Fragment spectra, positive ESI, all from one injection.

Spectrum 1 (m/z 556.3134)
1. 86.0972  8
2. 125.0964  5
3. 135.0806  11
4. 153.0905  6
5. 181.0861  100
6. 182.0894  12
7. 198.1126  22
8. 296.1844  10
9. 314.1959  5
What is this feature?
By mass alone: 125.0964 C8H13O+, 86.0972 C5H12N+. No formula scored well. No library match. Observed at 846 s.

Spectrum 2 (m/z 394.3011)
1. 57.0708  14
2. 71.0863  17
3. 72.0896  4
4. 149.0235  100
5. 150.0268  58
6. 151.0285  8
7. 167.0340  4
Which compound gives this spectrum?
Best ion formula, uncertain: C22H42NaO4+. The selected precursor is its M+1 isotope peak. Observed at 821 s.

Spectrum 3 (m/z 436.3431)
1. 57.0708  20 "C4H9+"
2. 69.0707  7 "C5H9+"
3. 71.0863  24 "C5H11+"
4. 74.0973  8
5. 85.1019  6 "C6H13+"
6. 88.0400  14
7. 95.0860  7 "C7H11+"
8. 98.9842  7
9. 109.1015  7 "C8H13+"
10. 149.0235  100 "C8H5O3+"
11. 150.0269  8
12. 312.2539  12 "C18H34NO3+"
13. 357.2611  12
14. 393.2968  11
What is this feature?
C26H46NO4+; most likely C26H42O4 as [M+NH4]+. No structure assigned. Estimated probability 0.82. Observed at 878 s.

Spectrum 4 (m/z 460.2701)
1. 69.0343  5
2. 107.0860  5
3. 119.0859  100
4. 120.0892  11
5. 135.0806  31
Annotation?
By mass alone: 135.0806 C9H11O+, 119.0859 C9H11+, 107.0860 C8H11+. No formula scored well. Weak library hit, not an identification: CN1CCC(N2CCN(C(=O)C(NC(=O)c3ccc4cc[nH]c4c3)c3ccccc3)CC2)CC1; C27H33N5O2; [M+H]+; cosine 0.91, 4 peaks. Observed at 858 s.

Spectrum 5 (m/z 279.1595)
1. 57.0708  7 "C4H9+"
2. 98.9847  12
3. 149.0234  100 "C8H5O3+"
4. 150.0268  10
Annotation?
C16H23O4+; most likely C16H22O4 as [M+H]+. No structure assigned. Likely class: Benzene and substituted derivatives. Estimated probability 0.97. Observed at 854 s.
Candidates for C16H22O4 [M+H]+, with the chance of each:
- Dibutyl phthalate, CCCCOC(=O)c1ccccc1C(=O)OCCCC 0.30
- Diisobutyl phthalate, CC(C)COC(=O)c1ccccc1C(=O)OCC(C)C 0.07
- not listed 0.63

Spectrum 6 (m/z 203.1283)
1. 83.0498  16 "C5H7O+"
2. 101.0602  50 "C5H9O2+"
3. 111.0445  100 "C6H7O2+ (C4H12O2 lost)"
4. 111.0805  10 "C7H11O+ (C3H8O3 lost)"
5. 112.0477  7
6. 129.0550  67 "C6H9O3+ (C4H10O lost)"
7. 129.0911  67 "C7H13O2+ (C3H6O2 lost)"
8. 130.0581  5
9. 130.0945  6
10. 157.0860  33 "C8H13O3+ (C2H6O lost)"
11. 175.0966  7 "C8H15O4+ (C2H4 lost)"
Best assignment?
[M+H]+ of C10H18O4; best candidate, uncertain: Diethyl adipate, CCOC(=O)CCCCC(=O)OCC. Estimated probability 0.58. Observed at 819 s.
Candidates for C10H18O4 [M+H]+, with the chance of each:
- Diethyl adipate, CCOC(=O)CCCCC(=O)OCC 0.58
- not listed 0.42

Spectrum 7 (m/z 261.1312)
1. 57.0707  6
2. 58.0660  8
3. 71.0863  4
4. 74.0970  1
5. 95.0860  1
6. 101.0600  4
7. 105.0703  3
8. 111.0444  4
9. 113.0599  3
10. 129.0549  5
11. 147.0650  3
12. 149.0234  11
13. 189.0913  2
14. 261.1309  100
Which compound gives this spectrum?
By mass alone: 105.0703 C8H9+, 95.0860 C7H11+, 74.0970 C4H12N+, 71.0863 C5H11+, 57.0707 C4H9+. No formula scored well. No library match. Observed at 849 s.

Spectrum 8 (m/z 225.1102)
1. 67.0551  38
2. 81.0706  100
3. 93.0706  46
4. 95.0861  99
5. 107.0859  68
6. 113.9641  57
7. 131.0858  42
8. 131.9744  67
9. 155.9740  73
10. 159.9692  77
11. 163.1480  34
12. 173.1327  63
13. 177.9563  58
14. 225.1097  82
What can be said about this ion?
The ion is C10H18NaO4+. This ion alone may not settle the call. Much of the strong signal is not assigned to this ion. Observed at 818 s.

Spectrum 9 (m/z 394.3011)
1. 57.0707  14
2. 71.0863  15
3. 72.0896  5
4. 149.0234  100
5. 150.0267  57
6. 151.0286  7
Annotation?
By mass alone: 71.0863 C5H11+, 57.0707 C4H9+. No formula scored well. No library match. Observed at 849 s.

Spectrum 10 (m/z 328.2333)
1. 57.0708  16 "C4H9+"
2. 71.0863  14 "C5H11+"
3. 74.0972  31
4. 83.0862  8 "C6H11+"
5. 85.1021  10 "C6H13+"
6. 89.0603  50 "C4H9O2+"
7. 95.0165  8
8. 97.1018  5 "C7H13+"
9. 98.9847  100
10. 116.9950  7
11. 133.0860  19 "C6H13O3+"
12. 153.0369  9
13. 171.0139  7
14. 223.0573  7
What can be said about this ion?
Best ion formula, uncertain: C14H34NO7+. Estimated probability 0.64. Observed at 838 s.

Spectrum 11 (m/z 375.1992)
1. 57.0708  9 "C4H9+"
2. 155.0163  4 "C7H7O2S+"
3. 211.0788  20 "C11H15O2S+"
4. 212.0823  3
5. 319.1360  11 "C18H23O3S+ (C4H8 lost)"
6. 343.1718  4
7. 358.1959  55 "C22H30O2S+•"
8. 359.1993  13
9. 360.1961  4
10. 375.1988  100 "C22H31O3S+ precursor"
Identity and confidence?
C22H31O3S+; most likely C22H30O3S as [M+H]+. No structure assigned. Likely class: Benzene and substituted derivatives. Estimated probability 0.75. Observed at 860 s.
Candidates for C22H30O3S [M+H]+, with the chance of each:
- Cc1cc(O)c(C(C)(C)C)cc1S(=O)c1cc(C(C)(C)C)c(O)cc1C 0.19
- Cc1cc(S(=O)c2cc(C)c(O)c(C(C)(C)C)c2)cc(C(C)(C)C)c1O 0.18
- not listed 0.63

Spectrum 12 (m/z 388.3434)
1. 57.0708  20 "C4H9+ (piece *CCCC)"
2. 71.0863  30 "C5H11+"
3. 74.0972  5
4. 89.0605  7
5. 101.0602  44 "C5H9O2+"
6. 111.0445  41 "C6H7O2+"
7. 129.0549  100 "C6H9O3+"
8. 130.0583  8
9. 147.0653  94 "C6H11O4+"
10. 148.0686  9
Which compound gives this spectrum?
Likely Di(2-ethylhexyl) adipate, CCCCC(CC)COC(=O)CCCCC(=O)OCC(CC)CCCC (C22H42O4, [M+NH4]+). Estimated probability 0.78. Observed at 819 s.
Candidates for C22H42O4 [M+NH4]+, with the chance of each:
- Di(2-ethylhexyl) adipate, CCCCC(CC)COC(=O)CCCCC(=O)OCC(CC)CCCC 0.78
- not listed 0.22

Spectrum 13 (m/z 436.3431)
1. 57.0708  15 "C4H9+"
2. 71.0863  20 "C5H11+"
3. 119.0861  28 "C9H11+"
4. 120.0893  22
5. 135.0805  14 "C9H11O+"
6. 136.0840  9
7. 149.0235  100 "C8H5O3+"
8. 150.0269  12
9. 167.0336  4 "C8H7O4+"
10. 303.1202  44
11. 304.1248  7
12. 357.2618  11
13. 393.2974  25
14. 394.3006  7
Identity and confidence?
C26H46NO4+; most likely C26H42O4 as [M+NH4]+. No structure assigned. Estimated probability 0.89. Observed at 856 s.
Candidates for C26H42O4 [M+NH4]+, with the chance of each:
- Dinonyl phthalate, CCCCCCCCCOC(=O)c1ccccc1C(=O)OCCCCCCCCC 0.10
- not listed 0.90

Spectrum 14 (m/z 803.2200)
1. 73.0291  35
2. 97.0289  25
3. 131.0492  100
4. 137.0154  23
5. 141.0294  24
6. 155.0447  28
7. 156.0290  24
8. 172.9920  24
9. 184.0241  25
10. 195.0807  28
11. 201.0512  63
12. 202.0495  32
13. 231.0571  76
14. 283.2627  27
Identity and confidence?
By mass alone: 141.0294 C5H5N2O3+, 97.0289 C5H5O2+, 73.0291 C3H5O2+. No formula scored well. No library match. Observed at 810 s.

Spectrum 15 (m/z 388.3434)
1. 57.0708  22 "C4H9+ (piece *CCCC)"
2. 71.0863  29 "C5H11+"
3. 74.0972  6
4. 83.0499  5 "C5H7O+"
5. 85.0291  8 "C4H5O2+"
6. 89.0602  13
7. 101.0602  42 "C5H9O2+"
8. 111.0445  44 "C6H7O2+"
9. 129.0549  100 "C6H9O3+"
10. 130.0581  6
11. 133.0858  5
12. 147.0653  89 "C6H11O4+"
13. 148.0686  5
14. 175.0158  10
Annotation?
Likely Di(2-ethylhexyl) adipate, CCCCC(CC)COC(=O)CCCCC(=O)OCC(CC)CCCC (C22H42O4, [M+NH4]+). Likely class: Fatty Acyls. Estimated probability 0.77. Observed at 844 s.
Candidates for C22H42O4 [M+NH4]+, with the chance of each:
- Di(2-ethylhexyl) adipate, CCCCC(CC)COC(=O)CCCCC(=O)OCC(CC)CCCC 0.77
- not listed 0.23

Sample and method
Species: Theonella swinhoei
Instrument: Q Exactive
Material: whole sponge
Strain: yellow chemotype
Project: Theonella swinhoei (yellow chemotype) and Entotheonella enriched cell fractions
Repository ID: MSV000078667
